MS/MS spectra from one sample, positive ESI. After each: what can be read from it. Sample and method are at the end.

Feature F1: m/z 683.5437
m/z:495.405; relInt:100; annotation:C28H56NaO5+ | m/z:496.408; relInt:51 | m/z:242.141; relInt:11 | m/z:109.103; relInt:11; annotation:C8H13+ | m/z:497.413; relInt:11 | m/z:155.110; relInt:9 | m/z:341.309; relInt:9; annotation:C21H41O3+ | m/z:173.117; relInt:8; annotation:C9H17O3+ | m/z:267.268; relInt:7; annotation:C18H35O+ | m/z:229.141; relInt:6 | m/z:365.105; relInt:5 | m/z:520.441; relInt:5 | m/z:564.426; relInt:5 | m/z:354.300; relInt:4 | m/z:85.102; relInt:4 | m/z:496.353; relInt:4 | m/z:174.125; relInt:3 | m/z:111.118; relInt:3 | m/z:421.276; relInt:3 | m/z:137.099; relInt:3
Assignment: Ion formula C38H76NaO8+; adduct and structure open. A better scan would help confirm this. (p = 0.93). RT = 510 s

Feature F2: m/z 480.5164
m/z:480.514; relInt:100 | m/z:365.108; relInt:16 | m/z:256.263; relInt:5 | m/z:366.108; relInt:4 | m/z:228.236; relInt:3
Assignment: Ion formula probably C32H66NO+. RT = 515 s

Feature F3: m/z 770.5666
m/z:601.520; relInt:100 | m/z:602.523; relInt:44 | m/z:170.059; relInt:16; annotation:C4H13NO4P+ | m/z:603.525; relInt:10 | m/z:265.253; relInt:5; annotation:C18H33O+ | m/z:184.074; relInt:5; annotation:C5H15NO4P+ | m/z:489.358; relInt:4; annotation:C30H49O5+ | m/z:513.361; relInt:4; annotation:C25H54O8P+ | m/z:109.103; relInt:4 | m/z:491.371; relInt:3 | m/z:263.240; relInt:3 | m/z:135.119; relInt:3 | m/z:149.133; relInt:3 | m/z:121.103; relInt:3 | m/z:72.083; relInt:3 | m/z:604.528; relInt:2 | m/z:161.137; relInt:2 | m/z:81.071; relInt:2 | m/z:575.505; relInt:2 | m/z:247.244; relInt:2 | m/z:195.101; relInt:2 | m/z:95.087; relInt:2 | m/z:599.508; relInt:2
Assignment: C43H81NO8P+; most likely C43H80NO8P as [M+H]+. No structure assigned. (p = 0.95). RT = 601 s.
Possible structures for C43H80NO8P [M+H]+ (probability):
- PE-NMe2(18:2(9Z,12Z)/18:1(9Z)), CCCCCC=CCC=CCCCCCCCC(=O)OCC(COP(=O)(O)OCCN(C)C)OC(=O)CCCCCCCC=CCCCCCCCC: 0.20
- not listed: 0.80

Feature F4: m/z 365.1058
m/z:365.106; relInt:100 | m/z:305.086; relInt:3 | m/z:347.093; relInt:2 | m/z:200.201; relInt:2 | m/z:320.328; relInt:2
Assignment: Ion formula probably C12H22NaO11+. RT = 617 s

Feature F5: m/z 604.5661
m/z:322.312; relInt:100; annotation:C21H40NO+ | m/z:340.322; relInt:24; annotation:C21H42NO2+ | m/z:323.314; relInt:17 | m/z:341.325; relInt:5 | m/z:601.523; relInt:5 | m/z:365.107; relInt:4 | m/z:602.537; relInt:3 | m/z:324.314; relInt:3 | m/z:309.278; relInt:2
Assignment: Likely the lipid Cer 39:3;O2 (C39H73NO3, [M+H]+). (p = 0.72). RT = 638 s

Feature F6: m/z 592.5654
m/z:310.311; relInt:100; annotation:C20H40NO+ | m/z:308.295; relInt:84; annotation:C20H38NO+ | m/z:328.323; relInt:37; annotation:C20H42NO2+ | m/z:326.306; relInt:28; annotation:C20H40NO2+ | m/z:311.314; relInt:27 | m/z:309.297; relInt:22 | m/z:327.308; relInt:6 | m/z:329.329; relInt:6 | m/z:365.109; relInt:5 | m/z:590.061; relInt:3 | m/z:312.313; relInt:2 | m/z:590.392; relInt:2
Assignment: Tentatively 2-(octadecanoylamino)ethyl (Z)-octadec-9-enoate, CCCCCCCCC=CCCCCCCCC(=O)OCCNC(=O)CCCCCCCCCCCCCCCCC or a related isomer (C38H73NO3, [M+H]+). Class: Fatty Acyls. (p = 0.56). RT = 645 s.
Possible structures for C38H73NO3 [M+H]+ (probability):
- 2-(octadecanoylamino)ethyl (Z)-octadec-9-enoate, CCCCCCCCC=CCCCCCCCC(=O)OCCNC(=O)CCCCCCCCCCCCCCCCC: 0.56
- N-(2-hydroxyethyl)-N-[(Z)-octadec-9-enoyl]octadecanamide, CCCCCCCCC=CCCCCCCCC(=O)N(CCO)C(=O)CCCCCCCCCCCCCCCCC: 0.08
- not listed: 0.36

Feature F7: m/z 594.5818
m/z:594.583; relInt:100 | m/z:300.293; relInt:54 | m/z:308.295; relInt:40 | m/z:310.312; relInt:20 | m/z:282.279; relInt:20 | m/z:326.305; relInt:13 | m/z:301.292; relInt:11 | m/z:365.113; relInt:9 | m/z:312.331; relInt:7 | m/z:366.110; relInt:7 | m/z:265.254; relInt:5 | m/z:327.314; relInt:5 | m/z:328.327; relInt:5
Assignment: Candidate ion formulas, none certain: C38H76NO3+ 0.80. The first would be C38H75NO3 as [M+H]+. If C38H76NO3+: peaks explained: 326.305 C20H40NO2+, 312.331 C20H42NO+, 310.312 C20H40NO+, 308.295 C20H38NO+, 301.292 C22H37+, 300.293 C18H38NO2+, 282.279 C18H36NO+, 265.254 C18H33O+. RT = 653 s

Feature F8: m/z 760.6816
m/z:306.280; relInt:100; annotation:C20H36NO+ | m/z:480.443; relInt:53; annotation:C30H58NO3+ | m/z:324.291; relInt:42; annotation:C20H38NO2+ | m/z:307.283; relInt:23 | m/z:481.443; relInt:22 | m/z:325.297; relInt:7 | m/z:339.288; relInt:7 | m/z:743.673; relInt:5 | m/z:758.662; relInt:5 | m/z:757.594; relInt:5 | m/z:742.675; relInt:4; annotation:C48H88NO4+ | m/z:308.280; relInt:4 | m/z:184.075; relInt:4 | m/z:758.601; relInt:3 | m/z:462.430; relInt:3 | m/z:482.446; relInt:2 | m/z:603.541; relInt:2 | m/z:463.437; relInt:2 | m/z:306.202; relInt:2 | m/z:482.391; relInt:2
Assignment: Ion formula probably C48H90NO5+. (p = 0.70). RT = 663 s.
Possible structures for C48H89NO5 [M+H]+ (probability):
- CCCCCC=CCC=CCCCCCCCC(=O)OCCCCCCCCCCCC(=O)NC(CO)C(O)C=CCCCCCCCCCCCCC: 0.07
- not listed: 0.93

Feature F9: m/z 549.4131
m/z:549.413; relInt:100; annotation:C31H58NaO6+ (precursor) | m/z:439.381; relInt:16 | m/z:355.284; relInt:10 | m/z:299.221; relInt:9 | m/z:461.359; relInt:6 | m/z:271.191; relInt:6 | m/z:440.383; relInt:5 | m/z:383.316; relInt:5 | m/z:321.203; relInt:5; annotation:C17H30NaO4+ | m/z:211.207; relInt:4; annotation:C14H27O+ | m/z:377.268; relInt:4; annotation:C21H38NaO4+ | m/z:155.144; relInt:4; annotation:C10H19O+ | m/z:293.170; relInt:4 | m/z:411.345; relInt:3; annotation:C23H48NaO4+ | m/z:462.369; relInt:2 | m/z:327.255; relInt:2 | m/z:95.087; relInt:2; annotation:C7H11+ | m/z:356.292; relInt:2 | m/z:405.293; relInt:2 | m/z:322.210; relInt:2 | m/z:272.193; relInt:2 | m/z:300.228; relInt:2 | m/z:441.392; relInt:2 | m/z:127.114; relInt:2; annotation:C8H15O+ | m/z:239.237; relInt:1; annotation:C16H31O+ | m/z:433.328; relInt:1; annotation:C25H46NaO4+ | m/z:294.180; relInt:1 | m/z:299.174; relInt:1
Assignment: Ion formula probably C31H58NaO6+. RT = 676 s

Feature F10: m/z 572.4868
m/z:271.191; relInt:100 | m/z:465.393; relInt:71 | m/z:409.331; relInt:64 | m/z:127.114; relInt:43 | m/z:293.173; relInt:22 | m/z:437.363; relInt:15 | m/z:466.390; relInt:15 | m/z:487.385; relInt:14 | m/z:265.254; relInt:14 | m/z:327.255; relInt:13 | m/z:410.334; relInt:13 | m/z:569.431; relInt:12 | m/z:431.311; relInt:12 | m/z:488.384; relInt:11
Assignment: Ion formula probably C33H66NO6+. RT = 679 s

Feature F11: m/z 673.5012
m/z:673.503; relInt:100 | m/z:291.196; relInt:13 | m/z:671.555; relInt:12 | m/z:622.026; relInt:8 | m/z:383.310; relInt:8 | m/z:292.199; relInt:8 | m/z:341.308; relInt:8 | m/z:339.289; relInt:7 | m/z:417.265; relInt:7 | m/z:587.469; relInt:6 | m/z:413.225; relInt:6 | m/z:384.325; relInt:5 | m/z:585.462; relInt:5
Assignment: Ion formula probably C39H70NaO7+. A better scan would help confirm this. RT = 685 s

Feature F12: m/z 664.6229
m/z:664.623; relInt:100; annotation:C42H82NO4+ (precursor) | m/z:298.275; relInt:25; annotation:C18H36NO2+ | m/z:280.265; relInt:21; annotation:C18H34NO+ | m/z:646.614; relInt:14; annotation:C42H80NO3+ | m/z:262.251; relInt:14 | m/z:647.612; relInt:9 | m/z:299.277; relInt:6 | m/z:281.262; relInt:4 | m/z:263.259; relInt:3 | m/z:245.224; relInt:3 | m/z:263.239; relInt:3; annotation:C18H31O+ | m/z:83.086; relInt:3; annotation:C6H11+ | m/z:384.385; relInt:2; annotation:C24H50NO2+ | m/z:136.058; relInt:2 | m/z:410.399; relInt:2; annotation:C26H52NO2+
Assignment: C42H82NO4+; most likely C42H81NO4 as [M+H]+. No structure assigned. (p = 0.90). RT = 703 s

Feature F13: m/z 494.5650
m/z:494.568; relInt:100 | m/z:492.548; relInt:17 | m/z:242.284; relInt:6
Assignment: Ion formula probably C34H72N+. A better scan would help confirm this. RT = 721 s

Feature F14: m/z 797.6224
m/z:797.627; relInt:100; annotation:C48H86NaO7+ (precursor) | m/z:515.371; relInt:14; annotation:C30H52NaO5+ | m/z:195.100; relInt:10; annotation:C9H16NaO3+ | m/z:603.536; relInt:5 | m/z:516.375; relInt:4 | m/z:493.386; relInt:4; annotation:C28H54NaO5+ | m/z:625.517; relInt:3; annotation:C39H70NaO4+ | m/z:626.519; relInt:3 | m/z:604.541; relInt:2 | m/z:265.254; relInt:2 | m/z:794.855; relInt:2 | m/z:517.384; relInt:2 | m/z:494.388; relInt:2
Assignment: Ion formula probably C48H86NaO7+. RT = 725 s

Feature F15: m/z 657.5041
m/z:657.507; relInt:100; annotation:C39H70NaO6+ (precursor) | m/z:407.318; relInt:13 | m/z:355.286; relInt:9 | m/z:547.477; relInt:7 | m/z:353.262; relInt:6 | m/z:548.461; relInt:6 | m/z:429.303; relInt:6; annotation:C25H42NaO4+
Assignment: C39H70NaO6+; most likely C39H70O6 as [M+Na]+. No structure assigned. Class: Glycerolipids. A better scan would help confirm this. (p = 0.82). RT = 755 s

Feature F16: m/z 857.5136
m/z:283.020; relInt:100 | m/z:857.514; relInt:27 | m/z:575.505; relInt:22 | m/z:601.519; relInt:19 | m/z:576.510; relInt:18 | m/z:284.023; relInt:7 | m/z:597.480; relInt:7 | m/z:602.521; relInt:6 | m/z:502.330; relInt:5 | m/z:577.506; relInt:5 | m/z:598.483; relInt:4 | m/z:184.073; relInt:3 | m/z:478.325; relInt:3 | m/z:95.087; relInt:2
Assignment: C43H79NaO13P+; most likely C43H79O13P as [M+Na]+. No structure assigned. Class: Glycerophospholipids. A better scan would help confirm this. (p = 0.89). RT = 792 s

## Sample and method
Source given for the study: food metagenome
Acquired on: maXis
Method: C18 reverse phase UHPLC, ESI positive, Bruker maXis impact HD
Setting: liquid
Extract: ethanol-water (9:1)
Material: beverage
Food category: beverage_nonalcoholic
Project: GFOP - Food - Beverage - Data set 1
